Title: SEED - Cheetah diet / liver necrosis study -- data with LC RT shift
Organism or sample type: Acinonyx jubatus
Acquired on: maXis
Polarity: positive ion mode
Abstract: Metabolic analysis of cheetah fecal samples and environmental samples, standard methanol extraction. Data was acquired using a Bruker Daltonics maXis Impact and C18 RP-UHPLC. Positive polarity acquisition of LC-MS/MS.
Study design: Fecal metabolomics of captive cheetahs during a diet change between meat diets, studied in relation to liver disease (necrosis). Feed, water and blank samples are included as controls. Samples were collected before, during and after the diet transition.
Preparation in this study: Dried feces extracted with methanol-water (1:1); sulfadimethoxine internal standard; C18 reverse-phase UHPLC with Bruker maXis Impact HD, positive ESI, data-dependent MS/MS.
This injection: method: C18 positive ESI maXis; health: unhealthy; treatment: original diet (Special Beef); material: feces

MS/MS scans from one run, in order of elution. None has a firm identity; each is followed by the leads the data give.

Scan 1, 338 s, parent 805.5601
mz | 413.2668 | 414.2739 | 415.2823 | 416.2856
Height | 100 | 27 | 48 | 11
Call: Ion C48H78NaO8+, likely [M+Na]+ of C48H78O8; structure open. This ion alone may not settle the call.
Assigned peaks: 413.2668 C24H38NaO4+; 414.2739 C24H39NaO4+•; 415.2823 C24H40NaO4+

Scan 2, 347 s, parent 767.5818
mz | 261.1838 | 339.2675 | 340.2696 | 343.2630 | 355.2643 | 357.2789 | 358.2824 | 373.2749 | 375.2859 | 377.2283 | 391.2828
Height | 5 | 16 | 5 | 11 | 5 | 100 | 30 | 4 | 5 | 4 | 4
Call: [M+H]+ of C48H78O7; a weak lead is CC(CCC(=O)OC1CCC2(C)C(CCC3C2CC(O)C2(C)C(C(C)CCC(=O)O)CCC32)C1)C1CCC2C3CCC4CC(O)CCC4(C)C3CC(O)C12C or something close to it. Class: Steroids and steroid derivatives.
Assigned peaks: 339.2675 C24H35O+; 343.2630 C23H35O2+; 355.2643 C24H35O2+; 357.2789 C24H37O2+; 373.2749 C24H37O3+; 377.2283 C29H29+
Candidates for C48H78O7 [M+H]+, with the chance of each: CC(CCC(=O)OC1CCC2(C)C(C1)CC(O)C1C2CCC2(C)C(C(C)CCC(=O)O)CCC12)C1CCC2C3C(O)CC4CC(O)CCC4(C)C3CCC12C: 12%; CC(CCC(=O)OC1CCC2(C)C(CCC3C2CC(O)C2(C)C(C(C)CCC(=O)O)CCC32)C1)C1CCC2C3CCC4CC(O)CCC4(C)C3CC(O)C12C: 8%; CC(CCC(=O)O)C1CCC2C3C(O)CC4CC(OC(=O)CCC(C)C5CCC6C7CCC8CC(O)CCC8(C)C7CC(O)C56C)CCC4(C)C3CCC12C: 3%; CC(CCC(=O)OC1CCC2(C)C(C1)CC(O)C1C2CCC2(C)C(C(C)CCC(=O)O)CCC12)C1CCC2C3CC(O)C4CC(O)CCC4(C)C3CCC12C: 3%; CC(CCC(=O)OC1CC2CC(O)CCC2(C)C2CCC3(C)C(C(C)CCC(=O)O)CCC3C12)C1CCC2C3C(O)CC4CC(O)CCC4(C)C3CCC12C: 3%; something else: 71%

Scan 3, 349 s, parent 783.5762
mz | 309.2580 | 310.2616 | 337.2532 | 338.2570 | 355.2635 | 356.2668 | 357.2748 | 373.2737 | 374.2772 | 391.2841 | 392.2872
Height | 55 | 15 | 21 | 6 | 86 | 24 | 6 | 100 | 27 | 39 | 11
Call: [M+H]+ of C48H78O8; a weak lead is CC(CCC(=O)O)C1CCC2C3C(O)CC4CC(OC(=O)CCC(C)C5CCC6C7C(O)CC8CC(O)CCC8(C)C7CC(O)C56C)CCC4(C)C3CCC12C or something close to it. A better scan would help confirm this.
Assigned peaks: 309.2580 C23H33+; 337.2532 C24H33O+; 355.2635 C24H35O2+; 373.2737 C24H37O3+; 391.2841 C24H39O4+
Candidates for C48H78O8 [M+H]+, with the chance of each: CC(CCC(=O)O)C1CCC2C3C(O)CC4CC(OC(=O)CCC(C)C5CCC6C7C(O)CC8CC(O)CCC8(C)C7CC(O)C56C)CCC4(C)C3CCC12C: 27%; CC(CCC(=O)OC1CCC2(C)C(C1)CC(O)C1C2CC(O)C2(C)C(C(C)CCC(=O)O)CCC12)C1CCC2C3CCC4CC(O)CCC4(C)C3CC(O)C12C: 7%; CC(CCC(=O)OC1CCC2(C)C(C1)CC(O)C1C2CC(O)C2(C)C(C(C)CCC(=O)O)CCC12)C1CCC2C3C(O)CC4CC(O)CCC4(C)C3CCC12C: 5%; something else: 61%

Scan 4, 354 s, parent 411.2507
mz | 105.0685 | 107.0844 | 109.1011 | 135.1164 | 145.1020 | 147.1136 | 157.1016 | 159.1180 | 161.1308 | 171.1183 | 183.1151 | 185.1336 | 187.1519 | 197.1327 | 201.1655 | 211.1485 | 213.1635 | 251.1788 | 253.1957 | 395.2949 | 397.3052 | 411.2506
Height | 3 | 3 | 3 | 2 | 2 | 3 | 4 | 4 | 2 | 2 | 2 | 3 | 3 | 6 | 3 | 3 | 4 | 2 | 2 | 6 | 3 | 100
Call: Tentative composition C24H36NaO4+.
Assigned peaks: 109.1011 C8H13+; 135.1164 C10H15+; 145.1020 C11H13+; 157.1016 C12H13+; 159.1180 C12H15+; 185.1336 C14H17+; 197.1327 C15H17+; 211.1485 C16H19+; 213.1635 C16H21+; 251.1788 C19H23+; 253.1957 C19H25+; 411.2506 precursor

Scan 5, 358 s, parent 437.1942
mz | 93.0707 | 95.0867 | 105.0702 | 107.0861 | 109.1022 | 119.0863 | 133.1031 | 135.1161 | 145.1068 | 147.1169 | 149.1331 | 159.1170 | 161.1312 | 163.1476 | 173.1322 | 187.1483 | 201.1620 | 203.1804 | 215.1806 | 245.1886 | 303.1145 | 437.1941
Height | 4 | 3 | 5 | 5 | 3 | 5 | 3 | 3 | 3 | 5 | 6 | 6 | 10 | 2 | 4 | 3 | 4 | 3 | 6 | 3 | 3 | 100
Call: Tentative composition C24H30NaO6+. A better scan would help confirm this.
Assigned peaks: 93.0707 C7H9+; 105.0702 C8H9+; 107.0861 C8H11+; 109.1022 C8H13+; 119.0863 C9H11+; 135.1161 C10H15+; 147.1169 C11H15+; 149.1331 C11H17+; 159.1170 C12H15+; 163.1476 C12H19+; 173.1322 C13H17+; 187.1483 C14H19+; 203.1804 C15H23+; 215.1806 C16H23+; 437.1941 precursor

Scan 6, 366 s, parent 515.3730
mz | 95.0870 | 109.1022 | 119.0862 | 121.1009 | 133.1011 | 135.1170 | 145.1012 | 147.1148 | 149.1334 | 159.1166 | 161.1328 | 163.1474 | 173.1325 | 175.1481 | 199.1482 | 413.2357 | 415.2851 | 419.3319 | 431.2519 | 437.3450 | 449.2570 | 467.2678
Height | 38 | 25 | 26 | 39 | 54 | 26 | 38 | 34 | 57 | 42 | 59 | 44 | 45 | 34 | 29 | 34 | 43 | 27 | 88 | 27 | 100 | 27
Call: Tentative composition C32H51O5+.

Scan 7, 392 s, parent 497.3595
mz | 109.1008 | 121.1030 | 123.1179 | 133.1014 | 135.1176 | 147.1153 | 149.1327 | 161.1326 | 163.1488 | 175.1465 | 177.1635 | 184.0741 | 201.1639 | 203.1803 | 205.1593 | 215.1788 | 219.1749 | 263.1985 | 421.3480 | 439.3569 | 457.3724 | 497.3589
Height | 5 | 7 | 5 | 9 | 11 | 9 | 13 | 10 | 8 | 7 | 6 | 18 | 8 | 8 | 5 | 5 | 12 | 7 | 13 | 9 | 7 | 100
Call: Fragments with one fitting formula: 163.1488 C12H19+, 161.1326 C12H17+, 149.1327 C11H17+, 135.1176 C10H15+, 133.1014 C10H13+, 109.1008 C8H13+.

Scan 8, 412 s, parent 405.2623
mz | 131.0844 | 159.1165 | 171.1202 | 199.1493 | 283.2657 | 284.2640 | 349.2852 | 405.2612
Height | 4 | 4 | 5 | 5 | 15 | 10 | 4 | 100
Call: Tentative composition C22H38NaO5+. A better scan would help confirm this.

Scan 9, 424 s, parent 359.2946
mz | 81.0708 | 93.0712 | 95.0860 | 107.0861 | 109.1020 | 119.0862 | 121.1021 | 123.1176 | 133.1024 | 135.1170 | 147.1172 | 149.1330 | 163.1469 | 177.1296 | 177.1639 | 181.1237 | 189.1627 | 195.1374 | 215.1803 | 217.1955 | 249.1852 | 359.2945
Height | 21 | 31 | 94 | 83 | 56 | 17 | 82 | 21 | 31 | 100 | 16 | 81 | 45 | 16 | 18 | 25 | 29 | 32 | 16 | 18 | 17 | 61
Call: [M+H-H2O]+ of C24H40O3; best candidate, uncertain: Lithocholic acid, CC(CCC(=O)O)C1CCC2C3CCC4CC(O)CCC4(C)C3CCC12C.
Assigned peaks: 81.0708 C6H9+; 95.0860 C7H11+; 107.0861 C8H11+; 109.1020 C8H13+; 119.0862 C9H11+; 121.1021 C9H13+; 123.1176 C9H15+; 133.1024 C10H13+; 135.1170 C10H15+; 147.1172 C11H15+; 149.1330 C11H17+; 177.1639 C13H21+; 195.1374 C12H19O2+; 215.1803 C16H23+; 217.1955 C16H25+; 249.1852 C16H25O2+; 359.2945 precursor
Candidates for C24H40O3 [M+H-H2O]+, with the chance of each: Lithocholic acid, CC(CCC(=O)O)C1CCC2C3CCC4CC(O)CCC4(C)C3CCC12C: 59%; CC(CCC(=O)O)C1CCC2C3CCC4CCCC(O)C4(C)C3CCC12C: 4%; 7alpha-Hydroxy-5beta-cholan-24-oic Acid, CC(CCC(=O)O)C1CCC2C3C(O)CC4CCCCC4(C)C3CCC12C: 3%; something else: 34%

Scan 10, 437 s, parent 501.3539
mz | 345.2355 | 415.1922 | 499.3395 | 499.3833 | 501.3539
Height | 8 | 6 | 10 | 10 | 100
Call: Tentative composition C29H50NaO5+. This ion alone may not settle the call.

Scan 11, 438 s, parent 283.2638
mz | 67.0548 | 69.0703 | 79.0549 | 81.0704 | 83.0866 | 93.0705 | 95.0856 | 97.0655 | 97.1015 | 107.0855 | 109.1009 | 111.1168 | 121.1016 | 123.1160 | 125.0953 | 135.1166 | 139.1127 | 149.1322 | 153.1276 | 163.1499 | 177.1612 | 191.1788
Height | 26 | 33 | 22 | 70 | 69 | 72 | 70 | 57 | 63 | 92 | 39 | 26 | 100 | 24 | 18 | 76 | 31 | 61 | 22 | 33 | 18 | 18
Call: Ion C18H35O2+, likely [M+H]+ of C18H34O2; structure open.
Assigned peaks: 67.0548 C5H7+; 69.0703 C5H9+; 79.0549 C6H7+; 81.0704 C6H9+; 83.0866 C6H11+; 93.0705 C7H9+; 95.0856 C7H11+; 97.0655 C6H9O+; 97.1015 C7H13+; 107.0855 C8H11+; 109.1009 C8H13+; 111.1168 C8H15+; 121.1016 C9H13+; 125.0953 C8H13O+; 135.1166 C10H15+; 139.1127 C9H15O+; 149.1322 C11H17+; 153.1276 C10H17O+

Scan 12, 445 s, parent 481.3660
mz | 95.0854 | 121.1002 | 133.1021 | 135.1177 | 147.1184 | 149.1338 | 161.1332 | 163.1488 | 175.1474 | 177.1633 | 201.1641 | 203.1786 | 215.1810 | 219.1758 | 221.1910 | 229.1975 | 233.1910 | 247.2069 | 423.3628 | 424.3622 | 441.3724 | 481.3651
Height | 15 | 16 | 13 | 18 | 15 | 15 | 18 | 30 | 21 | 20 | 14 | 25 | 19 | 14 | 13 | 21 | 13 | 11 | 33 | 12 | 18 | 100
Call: Ion C30H50NaO3+, likely [M+Na]+ of C30H50O3; structure open.
Assigned peaks: 95.0854 C7H11+; 133.1021 C10H13+; 135.1177 C10H15+; 161.1332 C12H17+; 163.1488 C12H19+; 175.1474 C13H19+; 177.1633 C13H21+; 201.1641 C15H21+; 221.1910 C15H25O+; 233.1910 C16H25O+; 247.2069 C17H27O+; 423.3628 C30H47O+; 481.3651 precursor

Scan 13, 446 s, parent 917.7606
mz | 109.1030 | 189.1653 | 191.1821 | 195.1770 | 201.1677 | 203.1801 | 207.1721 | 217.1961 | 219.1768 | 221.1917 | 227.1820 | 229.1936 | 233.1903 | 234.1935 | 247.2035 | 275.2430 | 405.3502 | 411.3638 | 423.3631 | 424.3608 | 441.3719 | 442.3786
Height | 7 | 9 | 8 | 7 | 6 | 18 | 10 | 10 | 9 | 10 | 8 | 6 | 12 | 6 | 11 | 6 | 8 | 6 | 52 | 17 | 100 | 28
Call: Composition C60H101O6+; not identified further. A better scan would help confirm this.
Assigned peaks: 203.1801 C15H23+; 217.1961 C16H25+; 233.1903 C16H25O+; 411.3638 C29H47O+; 423.3631 C30H47O+; 441.3719 C30H49O2+

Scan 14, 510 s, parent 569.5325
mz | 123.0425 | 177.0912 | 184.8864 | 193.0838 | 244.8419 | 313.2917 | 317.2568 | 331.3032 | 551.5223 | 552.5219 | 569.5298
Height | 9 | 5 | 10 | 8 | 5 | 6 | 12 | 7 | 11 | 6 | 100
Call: Reads as inorganic or metal-containing ion. A better scan would help confirm this.

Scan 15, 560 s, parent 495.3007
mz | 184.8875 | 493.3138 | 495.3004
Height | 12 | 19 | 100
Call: Tentative composition C33H39N2O2+. A better scan would help confirm this.

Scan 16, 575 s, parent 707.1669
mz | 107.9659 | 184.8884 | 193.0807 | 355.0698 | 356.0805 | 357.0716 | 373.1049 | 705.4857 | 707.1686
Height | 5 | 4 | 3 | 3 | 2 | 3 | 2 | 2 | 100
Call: Reads as siloxane background ion. A better scan would help confirm this.

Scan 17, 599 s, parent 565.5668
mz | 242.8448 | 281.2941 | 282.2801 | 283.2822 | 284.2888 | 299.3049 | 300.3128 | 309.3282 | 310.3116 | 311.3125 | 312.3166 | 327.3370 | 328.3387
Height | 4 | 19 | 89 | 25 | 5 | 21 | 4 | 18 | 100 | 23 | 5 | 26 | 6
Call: [M+H]+ of C36H72N2O2; probably N-[2-(hexadecanoylamino)ethyl]octadecanamide, CCCCCCCCCCCCCCCCCC(=O)NCCNC(=O)CCCCCCCCCCCCCCC or a near isomer. Class: Fatty Acyls.
Assigned peaks: 282.2801 C18H36NO+; 310.3116 C20H40NO+; 327.3370 C20H43N2O+
Candidates for C36H72N2O2 [M+H]+, with the chance of each: N-[2-(hexadecanoylamino)ethyl]octadecanamide, CCCCCCCCCCCCCCCCCC(=O)NCCNC(=O)CCCCCCCCCCCCCCC: 73%; something else: 27%

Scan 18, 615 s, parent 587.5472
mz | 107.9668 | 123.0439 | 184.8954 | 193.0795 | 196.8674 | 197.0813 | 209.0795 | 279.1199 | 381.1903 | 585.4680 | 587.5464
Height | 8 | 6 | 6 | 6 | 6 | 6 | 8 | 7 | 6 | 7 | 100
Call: Composition C36H72N2NaO2+; not identified further. This ion alone may not settle the call.

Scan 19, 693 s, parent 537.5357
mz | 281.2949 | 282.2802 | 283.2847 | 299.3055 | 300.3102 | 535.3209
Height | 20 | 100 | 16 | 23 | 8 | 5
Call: Ion C34H69N2O2+, likely [M+H]+ of C34H68N2O2; structure open. A better scan would help confirm this.
Assigned peaks: 281.2949 C18H37N2+; 282.2802 C18H36NO+; 299.3055 C18H39N2O+
Candidates for C34H68N2O2 [M+H]+, with the chance of each: N-[2-(hexadecanoylamino)ethyl]hexadecanamide, CCCCCCCCCCCCCCCC(=O)NCCNC(=O)CCCCCCCCCCCCCCC: 32%; 2-hexyl-N-[2-(2-hexyldecanoylamino)ethyl]decanamide, CCCCCCCCC(CCCCCC)C(=O)NCCNC(=O)C(CCCCCC)CCCCCCCC: 5%; something else: 63%

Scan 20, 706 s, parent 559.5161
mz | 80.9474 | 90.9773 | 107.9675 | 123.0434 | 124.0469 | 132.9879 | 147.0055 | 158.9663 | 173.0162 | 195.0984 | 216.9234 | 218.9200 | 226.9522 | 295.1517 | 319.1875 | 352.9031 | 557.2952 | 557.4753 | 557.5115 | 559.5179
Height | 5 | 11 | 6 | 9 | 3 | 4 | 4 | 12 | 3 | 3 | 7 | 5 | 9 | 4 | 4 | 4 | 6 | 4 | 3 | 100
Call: Reads as inorganic or metal-containing ion. A better scan would help confirm this.

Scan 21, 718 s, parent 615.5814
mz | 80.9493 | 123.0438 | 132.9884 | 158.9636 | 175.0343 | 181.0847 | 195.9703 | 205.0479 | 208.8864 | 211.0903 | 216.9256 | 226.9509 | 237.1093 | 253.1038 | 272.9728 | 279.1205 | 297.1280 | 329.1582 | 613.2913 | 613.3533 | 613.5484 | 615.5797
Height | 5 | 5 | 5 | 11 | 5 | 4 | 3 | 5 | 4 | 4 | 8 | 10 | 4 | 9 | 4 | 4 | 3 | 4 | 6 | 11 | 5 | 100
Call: Reads as inorganic or metal-containing ion. A better scan would help confirm this.

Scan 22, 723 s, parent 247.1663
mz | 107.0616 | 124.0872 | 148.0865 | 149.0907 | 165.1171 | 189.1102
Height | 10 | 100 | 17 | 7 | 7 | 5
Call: Tentative composition C12H19N6+.
Assigned peaks: 124.0872 C6H10N3+; 148.0865 C8H10N3+
